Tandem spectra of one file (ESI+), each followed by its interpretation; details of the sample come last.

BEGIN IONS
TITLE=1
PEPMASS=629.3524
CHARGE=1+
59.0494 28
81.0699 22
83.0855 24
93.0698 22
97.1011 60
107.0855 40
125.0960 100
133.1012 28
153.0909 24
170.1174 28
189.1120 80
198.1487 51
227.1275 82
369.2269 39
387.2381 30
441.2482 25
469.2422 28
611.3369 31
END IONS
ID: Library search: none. No confident formula. By mass alone: 170.1174 C9H16NO2+, 133.1012 C10H13+, 125.0960 C8H13O+, 107.0855 C8H11+, 97.1011 C7H13+, 93.0698 C7H9+, 83.0855 C6H11+, 81.0699 C6H9+, 59.0494 C3H7O+. Retention 352 s.

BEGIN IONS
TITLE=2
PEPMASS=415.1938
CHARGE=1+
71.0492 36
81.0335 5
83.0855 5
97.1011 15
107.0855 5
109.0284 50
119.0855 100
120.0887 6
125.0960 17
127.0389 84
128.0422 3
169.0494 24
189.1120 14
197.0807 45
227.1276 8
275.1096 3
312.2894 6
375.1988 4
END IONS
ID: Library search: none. Ranked ion formulas (unconfirmed): C24H31O4S+ (score 0.33, explains 89%). By mass alone: 169.0494 C8H9O4+, 127.0389 C6H7O3+, 125.0960 C8H13O+, 119.0855 C9H11+, 109.0284 C6H5O2+, 97.1011 C7H13+, 83.0855 C6H11+, 71.0492 C4H7O+. Retention 352 s.

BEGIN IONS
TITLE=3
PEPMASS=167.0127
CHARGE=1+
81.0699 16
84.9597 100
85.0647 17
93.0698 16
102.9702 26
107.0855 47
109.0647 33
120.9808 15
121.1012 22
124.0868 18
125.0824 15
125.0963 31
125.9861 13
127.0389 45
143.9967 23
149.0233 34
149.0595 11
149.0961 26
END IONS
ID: Probably not a sample metabolite as such: calcium adduct ion, CaC5H7N2O2+. This scan alone may not settle the call. Retention 354 s.

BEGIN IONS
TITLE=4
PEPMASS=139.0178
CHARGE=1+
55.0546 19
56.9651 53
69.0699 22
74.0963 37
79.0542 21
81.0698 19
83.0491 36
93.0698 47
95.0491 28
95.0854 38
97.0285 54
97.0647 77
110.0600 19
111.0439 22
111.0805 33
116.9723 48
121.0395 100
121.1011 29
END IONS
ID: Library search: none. No confident formula. By mass alone: 55.0546 C4H7+. Retention 355 s.

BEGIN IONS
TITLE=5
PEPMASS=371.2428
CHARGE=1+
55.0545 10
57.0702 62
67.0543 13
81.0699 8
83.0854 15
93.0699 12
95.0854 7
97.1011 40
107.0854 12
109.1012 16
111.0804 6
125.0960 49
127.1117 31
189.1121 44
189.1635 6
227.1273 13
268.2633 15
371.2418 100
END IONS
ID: Ion formula probably C20H35O6+. Retention 360 s.
Peaks:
55.0545 = C4H7+
57.0702 = C4H9+
67.0543 = C5H7+
81.0699 = C6H9+
83.0854 = C6H11+
93.0699 = C7H9+
95.0854 = C7H11+
97.1011 = C7H13+
107.0854 = C8H11+
109.1012 = C8H13+
111.0804 = C7H11O+
125.0960 = C8H13O+
127.1117 = C8H15O+
189.1121 = C9H17O4+
189.1635 = C14H21+
227.1273 = C12H19O4+
371.2418 = C20H35O6+ (precursor)

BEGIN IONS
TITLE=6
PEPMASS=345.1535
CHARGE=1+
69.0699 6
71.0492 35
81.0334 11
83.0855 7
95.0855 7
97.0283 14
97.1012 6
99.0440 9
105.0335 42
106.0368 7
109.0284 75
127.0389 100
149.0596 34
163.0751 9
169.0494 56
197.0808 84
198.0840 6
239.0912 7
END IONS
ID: Ion formula probably C16H25O8+. Retention 361 s.
Peaks:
69.0699 = C5H9+
71.0492 = C4H7O+
81.0334 = C5H5O+
83.0855 = C6H11+
95.0855 = C7H11+
97.0283 = C5H5O2+
97.1012 = C7H13+
99.0440 = C5H7O2+
105.0335 = C7H5O+
109.0284 = C6H5O2+
127.0389 = C6H7O3+
149.0596 = C9H9O2+
163.0751 = C10H11O2+
169.0494 = C8H9O4+
197.0808 = C10H13O4+
239.0912 = C12H15O5+

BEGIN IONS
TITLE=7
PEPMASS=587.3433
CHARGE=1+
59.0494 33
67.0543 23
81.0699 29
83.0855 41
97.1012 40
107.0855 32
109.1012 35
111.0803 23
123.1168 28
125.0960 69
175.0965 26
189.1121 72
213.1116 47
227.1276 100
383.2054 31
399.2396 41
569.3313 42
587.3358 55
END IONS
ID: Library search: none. Ranked ion formulas (unconfirmed): C30H51O11+ (score 0.76, explains 95%); C31H47N4O7+ (score 0.21, explains 100%). Under C30H51O11+: main product ions: 569.3313 C30H49O10+, 383.2054 C20H31O7+, 227.1276 C12H19O4+, 213.1116 C11H17O4+, 189.1121 C9H17O4+, 175.0965 C8H15O4+, 125.0960 C8H13O+, 123.1168 C9H15+, 111.0803 C7H11O+, 109.1012 C8H13+, 107.0855 C8H11+, 97.1012 C7H13+, 83.0855 C6H11+, 81.0699 C6H9+, 67.0543 C5H7+, 59.0494 C3H7O+. Mass differences fit H2O to 569.3313. Retention 361 s.

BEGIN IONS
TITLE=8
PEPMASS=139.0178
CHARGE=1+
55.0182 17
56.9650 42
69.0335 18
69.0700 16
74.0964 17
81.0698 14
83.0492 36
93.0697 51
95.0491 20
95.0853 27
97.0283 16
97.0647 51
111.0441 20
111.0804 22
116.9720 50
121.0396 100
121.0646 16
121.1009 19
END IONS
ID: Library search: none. No confident formula. Retention 368 s.

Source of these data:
Source given for the study: built environment
MS platform: Q Exactive
Preparation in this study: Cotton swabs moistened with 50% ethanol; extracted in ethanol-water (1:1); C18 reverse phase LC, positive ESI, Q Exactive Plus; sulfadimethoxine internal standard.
Sample: method: C18 positive ESI Q Exactive Plus; extract: 50% ethanol; material: metal surface swab; setting: office building; surface location: flag
Project: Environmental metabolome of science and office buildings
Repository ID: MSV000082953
